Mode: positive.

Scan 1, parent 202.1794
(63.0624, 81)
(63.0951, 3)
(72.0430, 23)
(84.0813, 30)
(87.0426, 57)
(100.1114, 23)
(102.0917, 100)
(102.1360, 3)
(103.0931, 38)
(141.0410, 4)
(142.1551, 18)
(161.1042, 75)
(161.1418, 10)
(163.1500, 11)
Ion formula probably C11H24NO2+. Observed at 17.8 min.

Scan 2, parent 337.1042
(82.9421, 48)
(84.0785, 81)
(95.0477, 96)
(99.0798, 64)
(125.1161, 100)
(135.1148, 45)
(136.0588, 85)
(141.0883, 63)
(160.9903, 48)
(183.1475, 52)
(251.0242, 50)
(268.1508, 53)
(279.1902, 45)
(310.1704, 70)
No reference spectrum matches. Formula: undetermined. Observed at 17.9 min.

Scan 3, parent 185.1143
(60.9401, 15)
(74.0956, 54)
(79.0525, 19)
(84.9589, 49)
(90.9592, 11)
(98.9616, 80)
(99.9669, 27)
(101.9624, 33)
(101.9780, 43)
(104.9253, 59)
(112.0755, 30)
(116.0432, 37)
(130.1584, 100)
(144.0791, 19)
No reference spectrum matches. Formula: undetermined. Observed at 17.6 min.

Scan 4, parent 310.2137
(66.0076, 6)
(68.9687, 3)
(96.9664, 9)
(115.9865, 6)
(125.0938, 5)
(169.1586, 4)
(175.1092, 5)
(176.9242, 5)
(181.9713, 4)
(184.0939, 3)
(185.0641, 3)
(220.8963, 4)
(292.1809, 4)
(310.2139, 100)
Ion formula C16H33KNO2+; adduct and structure open. Another ion of the same compound would help confirm this. Observed at 17.6 min.

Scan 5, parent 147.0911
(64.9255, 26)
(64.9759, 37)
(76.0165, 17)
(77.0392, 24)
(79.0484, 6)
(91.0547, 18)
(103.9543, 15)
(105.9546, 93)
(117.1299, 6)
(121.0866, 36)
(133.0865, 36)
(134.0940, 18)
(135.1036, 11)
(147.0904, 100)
Ion formula probably C9H11N2+. This scan alone may not settle the call. Some main peaks are unassigned, so the spectrum may be mixed. Observed at 17.5 min.

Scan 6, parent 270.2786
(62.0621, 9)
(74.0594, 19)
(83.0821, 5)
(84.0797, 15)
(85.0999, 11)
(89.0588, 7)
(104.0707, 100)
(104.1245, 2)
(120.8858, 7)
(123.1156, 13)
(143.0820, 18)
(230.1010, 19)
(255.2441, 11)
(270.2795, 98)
Ion formula probably C17H36NO+. This scan alone may not settle the call. Observed at 17.9 min.

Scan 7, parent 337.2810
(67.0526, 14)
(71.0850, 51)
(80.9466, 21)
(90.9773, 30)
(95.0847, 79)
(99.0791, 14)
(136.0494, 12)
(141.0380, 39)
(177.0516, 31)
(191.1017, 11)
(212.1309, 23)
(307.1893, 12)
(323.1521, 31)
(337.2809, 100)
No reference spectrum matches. Formula: undetermined. Observed at 17.8 min.

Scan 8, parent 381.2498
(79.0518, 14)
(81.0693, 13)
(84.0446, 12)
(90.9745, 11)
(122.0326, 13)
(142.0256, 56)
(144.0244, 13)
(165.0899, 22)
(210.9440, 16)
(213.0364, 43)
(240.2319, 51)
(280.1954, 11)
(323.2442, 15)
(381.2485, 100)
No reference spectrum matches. Formula: undetermined. Precursor loses C2H8NO4P to 240.2319. Observed at 17.5 min.

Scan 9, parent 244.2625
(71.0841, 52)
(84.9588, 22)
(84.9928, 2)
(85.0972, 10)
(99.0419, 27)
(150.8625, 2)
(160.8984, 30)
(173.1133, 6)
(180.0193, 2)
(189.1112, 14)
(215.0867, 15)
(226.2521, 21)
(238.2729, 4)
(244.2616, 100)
Ion formula C15H34NO+; adduct and structure open. This scan alone may not settle the call. Observed at 17.5 min.

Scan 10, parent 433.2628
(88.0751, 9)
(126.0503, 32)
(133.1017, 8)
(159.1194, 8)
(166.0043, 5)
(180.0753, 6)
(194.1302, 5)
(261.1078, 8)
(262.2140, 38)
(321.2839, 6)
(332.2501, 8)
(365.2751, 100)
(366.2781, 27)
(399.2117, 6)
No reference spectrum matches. Formula: undetermined. Observed at 17.5 min.

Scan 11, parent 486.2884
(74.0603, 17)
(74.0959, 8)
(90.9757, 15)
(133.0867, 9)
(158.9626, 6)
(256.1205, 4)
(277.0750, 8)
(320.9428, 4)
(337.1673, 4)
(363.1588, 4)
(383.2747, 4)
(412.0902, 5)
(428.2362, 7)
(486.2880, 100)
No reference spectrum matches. Formula: undetermined. Observed at 17.9 min.

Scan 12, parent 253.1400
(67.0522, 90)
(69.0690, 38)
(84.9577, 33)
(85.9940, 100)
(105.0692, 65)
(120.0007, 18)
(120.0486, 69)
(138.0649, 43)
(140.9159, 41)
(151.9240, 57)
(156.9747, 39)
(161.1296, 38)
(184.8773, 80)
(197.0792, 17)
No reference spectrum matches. Formula: undetermined. Observed at 17.8 min.

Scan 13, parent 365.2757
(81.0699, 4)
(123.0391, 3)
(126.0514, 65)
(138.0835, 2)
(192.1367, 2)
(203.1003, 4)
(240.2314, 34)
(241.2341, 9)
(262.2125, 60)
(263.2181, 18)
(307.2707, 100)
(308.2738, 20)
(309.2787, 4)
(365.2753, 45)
[M+Na]+ of C19H38N2O3; probably Lauramidopropyl betaine, CCCCCCCCCCCC(=O)NCCC[N+](C)(C)CC(=O)[O-] or a near isomer. Another ion of the same compound would help confirm this. Observed at 17.5 min.
Assigned peaks: 240.2314: C15H30NO+; 262.2125: C15H29NNaO+; 307.2707: C17H36N2NaO+ loss of C2H2O2; 365.2753: C19H38N2NaO3+ precursor

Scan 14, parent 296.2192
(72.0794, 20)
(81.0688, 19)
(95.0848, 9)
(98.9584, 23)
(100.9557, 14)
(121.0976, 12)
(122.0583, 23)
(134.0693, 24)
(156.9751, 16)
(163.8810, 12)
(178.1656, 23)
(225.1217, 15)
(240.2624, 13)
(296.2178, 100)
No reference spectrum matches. Formula: undetermined. Observed at 17.8 min.

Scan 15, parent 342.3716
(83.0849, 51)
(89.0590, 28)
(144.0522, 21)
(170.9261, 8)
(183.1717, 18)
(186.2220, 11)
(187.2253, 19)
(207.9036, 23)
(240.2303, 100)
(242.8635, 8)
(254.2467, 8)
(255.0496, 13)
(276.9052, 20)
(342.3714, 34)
Ion formula probably C22H48NO+. This scan alone may not settle the call. Some main peaks are unassigned, so the spectrum may be mixed. Observed at 18.1 min.

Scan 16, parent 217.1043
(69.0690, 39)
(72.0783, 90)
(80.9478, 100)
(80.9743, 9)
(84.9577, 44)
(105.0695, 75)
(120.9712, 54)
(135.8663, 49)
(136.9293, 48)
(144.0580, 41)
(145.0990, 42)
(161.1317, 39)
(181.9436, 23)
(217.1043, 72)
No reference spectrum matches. Formula: undetermined. Observed at 17.7 min.

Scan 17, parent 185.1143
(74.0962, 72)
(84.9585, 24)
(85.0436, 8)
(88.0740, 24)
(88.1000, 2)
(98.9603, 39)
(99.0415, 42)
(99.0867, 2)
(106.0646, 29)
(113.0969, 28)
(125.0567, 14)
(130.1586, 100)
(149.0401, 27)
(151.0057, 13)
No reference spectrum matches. Formula: undetermined. Observed at 18.1 min.

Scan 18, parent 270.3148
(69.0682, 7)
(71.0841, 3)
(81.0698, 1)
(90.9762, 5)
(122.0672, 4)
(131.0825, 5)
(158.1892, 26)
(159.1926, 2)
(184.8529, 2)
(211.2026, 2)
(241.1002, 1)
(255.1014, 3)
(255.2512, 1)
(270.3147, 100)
Ion formula probably C18H40N+. Observed at 17.5 min.

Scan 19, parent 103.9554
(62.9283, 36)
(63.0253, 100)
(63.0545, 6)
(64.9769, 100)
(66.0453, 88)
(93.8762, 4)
Likely inorganic or metal-containing ion. This scan alone may not settle the call. Observed at 17.5 min.

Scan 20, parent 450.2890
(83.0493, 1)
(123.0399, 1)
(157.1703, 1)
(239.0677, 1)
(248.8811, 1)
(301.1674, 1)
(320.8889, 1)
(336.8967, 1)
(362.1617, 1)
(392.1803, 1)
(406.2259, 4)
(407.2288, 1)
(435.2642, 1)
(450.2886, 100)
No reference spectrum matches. Formula: undetermined. Observed at 17.8 min.

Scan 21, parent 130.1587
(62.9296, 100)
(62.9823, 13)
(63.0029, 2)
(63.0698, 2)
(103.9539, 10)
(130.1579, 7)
Ion formula probably C8H20N+. Some main peaks are unassigned, so the spectrum may be mixed. Observed at 17.7 min.

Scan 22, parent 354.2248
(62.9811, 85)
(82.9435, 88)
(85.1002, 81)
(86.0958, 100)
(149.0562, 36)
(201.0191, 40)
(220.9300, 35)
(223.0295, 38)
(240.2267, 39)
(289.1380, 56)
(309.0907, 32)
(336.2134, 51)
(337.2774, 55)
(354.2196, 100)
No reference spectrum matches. Formula: undetermined. Precursor loses H2O to 336.2134. Observed at 17.8 min.

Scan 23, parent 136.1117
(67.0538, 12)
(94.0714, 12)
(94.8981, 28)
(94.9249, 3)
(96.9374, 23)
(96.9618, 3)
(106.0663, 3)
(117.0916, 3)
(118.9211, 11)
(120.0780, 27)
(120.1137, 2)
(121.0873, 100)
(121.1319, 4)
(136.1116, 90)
Ion formula probably C9H14N+. Observed at 17.4 min.

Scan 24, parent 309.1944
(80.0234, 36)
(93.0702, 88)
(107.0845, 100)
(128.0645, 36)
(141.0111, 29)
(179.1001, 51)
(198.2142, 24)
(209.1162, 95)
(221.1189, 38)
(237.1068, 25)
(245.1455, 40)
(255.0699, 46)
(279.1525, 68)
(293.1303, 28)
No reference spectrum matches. Formula: undetermined. Observed at 17.4 min.

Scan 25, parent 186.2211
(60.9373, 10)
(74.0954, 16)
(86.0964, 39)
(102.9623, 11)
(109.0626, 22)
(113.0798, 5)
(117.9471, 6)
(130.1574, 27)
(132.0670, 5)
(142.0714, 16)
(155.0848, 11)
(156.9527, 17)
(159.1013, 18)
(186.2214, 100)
Ion formula C12H28N+; adduct and structure open. Observed at 18.0 min.

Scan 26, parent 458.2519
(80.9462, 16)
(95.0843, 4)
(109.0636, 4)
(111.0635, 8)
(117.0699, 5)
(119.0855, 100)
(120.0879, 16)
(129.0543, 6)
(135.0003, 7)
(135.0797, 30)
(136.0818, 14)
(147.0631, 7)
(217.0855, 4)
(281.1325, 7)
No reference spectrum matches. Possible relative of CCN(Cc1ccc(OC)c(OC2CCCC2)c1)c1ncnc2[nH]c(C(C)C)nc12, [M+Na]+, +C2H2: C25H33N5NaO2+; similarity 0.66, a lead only. Formula: undetermined. Observed at 17.9 min.

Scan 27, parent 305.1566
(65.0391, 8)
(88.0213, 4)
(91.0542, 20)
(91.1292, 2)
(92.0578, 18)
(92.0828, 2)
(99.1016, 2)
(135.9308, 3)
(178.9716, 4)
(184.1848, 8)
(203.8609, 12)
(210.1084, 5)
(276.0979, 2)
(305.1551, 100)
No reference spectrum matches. Formula: undetermined. Observed at 18.1 min.

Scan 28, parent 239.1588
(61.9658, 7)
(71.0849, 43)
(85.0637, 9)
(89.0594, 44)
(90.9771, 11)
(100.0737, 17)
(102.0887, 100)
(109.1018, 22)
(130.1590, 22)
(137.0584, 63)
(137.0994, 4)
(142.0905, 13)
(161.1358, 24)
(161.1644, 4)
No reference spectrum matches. Formula: undetermined. Observed at 17.9 min.

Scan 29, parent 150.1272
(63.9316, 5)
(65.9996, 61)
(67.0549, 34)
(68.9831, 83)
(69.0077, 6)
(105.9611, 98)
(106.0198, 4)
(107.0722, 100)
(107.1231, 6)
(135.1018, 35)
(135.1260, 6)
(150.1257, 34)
Ion formula probably C10H16N+. Some main peaks are unassigned, so the spectrum may be mixed. Observed at 17.8 min.

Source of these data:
Sample origin: Homo sapiens
Mass spectrometer: 6540 Q-TOF LC/MS
Run details: time: 16 h; material: MAIT cells (CD161+ TCR Va7.2+), intracellular extract; treatment: IL-12/IL-18 plus anti-CD3/CD28
Title: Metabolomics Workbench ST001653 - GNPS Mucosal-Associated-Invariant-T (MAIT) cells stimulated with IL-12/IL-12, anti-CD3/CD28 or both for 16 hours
